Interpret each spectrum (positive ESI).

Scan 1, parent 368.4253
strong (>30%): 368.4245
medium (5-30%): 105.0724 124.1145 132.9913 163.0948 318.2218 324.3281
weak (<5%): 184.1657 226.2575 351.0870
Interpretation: Best ion formula, uncertain: C25H54N+. Elutes at 11.5 min.

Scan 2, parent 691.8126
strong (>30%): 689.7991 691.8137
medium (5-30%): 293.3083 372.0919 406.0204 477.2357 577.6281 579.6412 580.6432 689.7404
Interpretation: Unassigned. Elutes at 12.5 min.

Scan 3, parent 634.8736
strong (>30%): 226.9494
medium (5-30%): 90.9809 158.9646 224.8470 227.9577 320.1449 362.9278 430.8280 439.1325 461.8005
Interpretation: Reads as inorganic or metal-containing ion. A better scan would help confirm this. Elutes at 13.2 min.

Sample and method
Source: Escherichia coli
Mass spectrometer: maXis
Preparation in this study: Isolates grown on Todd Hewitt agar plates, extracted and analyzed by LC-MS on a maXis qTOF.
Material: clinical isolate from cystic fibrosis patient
Medium: Todd Hewitt agar
Dataset: CF Strains Todd Hewitt Agar
Keywords: Cystic fibrosis, bacterial isolates
